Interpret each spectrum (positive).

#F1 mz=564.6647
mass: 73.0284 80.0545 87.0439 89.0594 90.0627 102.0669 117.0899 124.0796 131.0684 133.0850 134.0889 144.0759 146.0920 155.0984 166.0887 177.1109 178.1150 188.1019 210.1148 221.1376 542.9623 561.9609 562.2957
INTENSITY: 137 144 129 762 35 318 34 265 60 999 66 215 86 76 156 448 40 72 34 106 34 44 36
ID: Small ions: 146.0920 C5H12N3O2+, 89.0594 C4H9O2+, 87.0439 C4H7O2+, 73.0284 C3H5O2+. Observed at 3.0 min.

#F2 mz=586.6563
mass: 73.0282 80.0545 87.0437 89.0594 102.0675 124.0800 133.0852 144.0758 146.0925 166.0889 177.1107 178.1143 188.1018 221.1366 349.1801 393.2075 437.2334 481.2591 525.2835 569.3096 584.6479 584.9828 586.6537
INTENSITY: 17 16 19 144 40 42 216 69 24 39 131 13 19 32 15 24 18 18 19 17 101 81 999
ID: Small ions: 146.0925 C5H12N3O2+, 89.0594 C4H9O2+, 87.0437 C4H7O2+, 73.0282 C3H5O2+. Observed at 3.0 min.

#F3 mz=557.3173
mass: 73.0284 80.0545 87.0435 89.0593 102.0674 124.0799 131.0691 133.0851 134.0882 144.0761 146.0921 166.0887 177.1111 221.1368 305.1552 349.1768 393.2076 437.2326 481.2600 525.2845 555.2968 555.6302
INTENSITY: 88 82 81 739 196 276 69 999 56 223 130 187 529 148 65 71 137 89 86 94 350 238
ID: Small ions: 146.0921 C5H12N3O2+, 89.0593 C4H9O2+, 87.0435 C4H7O2+, 73.0284 C3H5O2+. Observed at 3.0 min.

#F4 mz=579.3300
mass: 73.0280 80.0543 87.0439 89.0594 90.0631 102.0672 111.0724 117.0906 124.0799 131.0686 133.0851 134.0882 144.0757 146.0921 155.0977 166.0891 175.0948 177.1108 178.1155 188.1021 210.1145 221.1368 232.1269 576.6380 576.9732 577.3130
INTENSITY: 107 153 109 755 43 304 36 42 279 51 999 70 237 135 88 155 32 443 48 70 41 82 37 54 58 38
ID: Small ions: 146.0921 C5H12N3O2+, 89.0594 C4H9O2+, 87.0439 C4H7O2+, 73.0280 C3H5O2+. Observed at 3.0 min.

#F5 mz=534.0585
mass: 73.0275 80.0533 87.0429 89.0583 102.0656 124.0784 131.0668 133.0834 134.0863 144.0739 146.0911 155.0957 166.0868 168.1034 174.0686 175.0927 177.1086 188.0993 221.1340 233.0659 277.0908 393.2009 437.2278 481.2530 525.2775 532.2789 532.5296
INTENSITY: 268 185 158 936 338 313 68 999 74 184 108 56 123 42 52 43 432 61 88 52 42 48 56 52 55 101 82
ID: Small ions: 166.0868 C9H12NO2+, 102.0656 C3H8N3O+. Observed at 3.0 min.

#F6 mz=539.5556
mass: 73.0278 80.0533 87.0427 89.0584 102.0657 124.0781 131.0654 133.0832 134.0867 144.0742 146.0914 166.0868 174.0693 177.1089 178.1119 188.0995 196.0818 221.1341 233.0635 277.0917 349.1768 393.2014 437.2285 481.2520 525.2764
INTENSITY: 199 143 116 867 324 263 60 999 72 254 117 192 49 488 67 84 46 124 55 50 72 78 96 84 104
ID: Small ions: 166.0868 C9H12NO2+, 102.0657 C3H8N3O+, 73.0278 C3H5O2+. Observed at 3.0 min.

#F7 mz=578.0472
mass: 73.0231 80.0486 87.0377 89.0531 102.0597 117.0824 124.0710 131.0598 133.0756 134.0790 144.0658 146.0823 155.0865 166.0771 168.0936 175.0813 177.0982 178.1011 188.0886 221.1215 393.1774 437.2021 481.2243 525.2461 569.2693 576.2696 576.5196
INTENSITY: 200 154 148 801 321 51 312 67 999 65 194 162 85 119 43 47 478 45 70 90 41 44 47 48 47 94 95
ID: Small ions: 144.0658 C6H10NO3+, 133.0756 C8H9N2+. Observed at 3.1 min.

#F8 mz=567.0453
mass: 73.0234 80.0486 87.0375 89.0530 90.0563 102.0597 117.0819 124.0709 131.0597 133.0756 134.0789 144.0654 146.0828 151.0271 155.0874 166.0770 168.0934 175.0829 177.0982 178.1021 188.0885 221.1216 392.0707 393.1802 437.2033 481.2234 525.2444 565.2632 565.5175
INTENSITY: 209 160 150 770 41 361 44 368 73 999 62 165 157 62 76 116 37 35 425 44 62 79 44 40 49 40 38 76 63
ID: Small ions: 144.0654 C6H10NO3+, 133.0756 C8H9N2+. Observed at 3.1 min.

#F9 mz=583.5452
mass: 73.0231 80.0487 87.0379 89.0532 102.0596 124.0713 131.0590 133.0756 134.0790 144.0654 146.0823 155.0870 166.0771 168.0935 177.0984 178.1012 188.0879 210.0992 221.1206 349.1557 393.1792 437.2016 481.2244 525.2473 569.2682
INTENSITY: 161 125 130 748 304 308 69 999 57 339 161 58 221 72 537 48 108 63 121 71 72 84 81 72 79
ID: Small ions: 144.0654 C6H10NO3+, 133.0756 C8H9N2+. Observed at 3.1 min.

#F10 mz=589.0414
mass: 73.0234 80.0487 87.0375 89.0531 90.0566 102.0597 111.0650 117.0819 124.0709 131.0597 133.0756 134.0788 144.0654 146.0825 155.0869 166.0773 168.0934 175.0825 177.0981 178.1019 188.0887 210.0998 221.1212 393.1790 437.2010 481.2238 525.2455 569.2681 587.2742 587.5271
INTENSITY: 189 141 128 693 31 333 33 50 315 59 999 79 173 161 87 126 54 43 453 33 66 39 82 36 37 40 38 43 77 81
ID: Small ions: 144.0654 C6H10NO3+, 133.0756 C8H9N2+. Observed at 3.1 min.

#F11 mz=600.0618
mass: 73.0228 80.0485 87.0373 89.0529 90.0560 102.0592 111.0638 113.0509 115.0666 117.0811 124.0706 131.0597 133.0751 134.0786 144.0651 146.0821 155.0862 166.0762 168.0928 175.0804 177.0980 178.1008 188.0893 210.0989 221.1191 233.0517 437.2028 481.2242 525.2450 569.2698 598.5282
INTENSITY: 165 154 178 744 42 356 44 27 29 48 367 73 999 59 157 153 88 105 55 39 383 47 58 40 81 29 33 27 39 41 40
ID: Small ions: 155.0862 C12H11+, 144.0651 C6H10NO3+. Observed at 3.1 min.

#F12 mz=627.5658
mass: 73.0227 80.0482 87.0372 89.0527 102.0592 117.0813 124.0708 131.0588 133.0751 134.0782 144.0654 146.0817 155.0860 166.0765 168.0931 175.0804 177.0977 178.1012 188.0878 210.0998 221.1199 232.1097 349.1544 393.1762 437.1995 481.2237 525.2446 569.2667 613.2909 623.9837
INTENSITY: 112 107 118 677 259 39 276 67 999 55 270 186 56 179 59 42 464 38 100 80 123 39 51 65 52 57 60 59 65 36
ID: Small ions: 155.0860 C12H11+, 146.0817 C6H12NO3+, 144.0654 C6H10NO3+. Observed at 3.1 min.

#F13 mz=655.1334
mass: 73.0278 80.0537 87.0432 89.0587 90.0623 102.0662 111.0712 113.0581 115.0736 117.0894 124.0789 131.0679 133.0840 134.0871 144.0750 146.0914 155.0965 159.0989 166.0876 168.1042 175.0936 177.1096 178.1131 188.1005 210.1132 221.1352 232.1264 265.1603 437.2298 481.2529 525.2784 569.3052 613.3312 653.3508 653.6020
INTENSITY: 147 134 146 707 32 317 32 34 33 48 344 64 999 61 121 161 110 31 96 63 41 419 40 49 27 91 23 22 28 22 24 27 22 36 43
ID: Small ions: 102.0662 C3H8N3O+, 73.0278 C3H5O2+. Observed at 3.1 min.

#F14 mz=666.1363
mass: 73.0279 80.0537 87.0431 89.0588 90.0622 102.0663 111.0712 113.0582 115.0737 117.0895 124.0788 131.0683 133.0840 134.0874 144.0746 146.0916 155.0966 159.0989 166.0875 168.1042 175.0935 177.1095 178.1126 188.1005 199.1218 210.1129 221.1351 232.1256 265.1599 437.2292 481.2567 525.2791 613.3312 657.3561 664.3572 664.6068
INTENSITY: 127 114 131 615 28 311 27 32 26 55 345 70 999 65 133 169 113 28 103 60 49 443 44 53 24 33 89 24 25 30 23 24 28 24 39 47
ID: Small ions: 102.0663 C3H8N3O+, 73.0279 C3H5O2+. Observed at 3.1 min.

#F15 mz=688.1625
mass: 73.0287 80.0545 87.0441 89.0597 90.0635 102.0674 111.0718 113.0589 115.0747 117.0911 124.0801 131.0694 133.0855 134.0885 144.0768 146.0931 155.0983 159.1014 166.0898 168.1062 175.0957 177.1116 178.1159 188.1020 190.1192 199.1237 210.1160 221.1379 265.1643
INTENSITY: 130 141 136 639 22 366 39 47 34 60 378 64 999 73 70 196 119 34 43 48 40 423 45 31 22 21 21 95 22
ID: Small ions: 144.0768 C5H10N3O2+, 117.0911 C6H13O2+, 89.0597 C4H9O2+, 87.0441 C4H7O2+, 73.0287 C3H5O2+. Observed at 3.1 min.

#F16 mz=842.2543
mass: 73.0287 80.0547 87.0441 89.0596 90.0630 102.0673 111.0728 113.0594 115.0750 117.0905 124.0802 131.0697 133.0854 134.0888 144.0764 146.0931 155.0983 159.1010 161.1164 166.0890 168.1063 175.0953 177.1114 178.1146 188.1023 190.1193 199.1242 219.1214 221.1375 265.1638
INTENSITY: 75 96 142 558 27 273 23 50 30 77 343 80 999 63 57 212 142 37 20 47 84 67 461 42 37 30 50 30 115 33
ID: Small ions: 144.0764 C5H10N3O2+, 89.0596 C4H9O2+, 87.0441 C4H7O2+, 73.0287 C3H5O2+. Observed at 3.2 min.
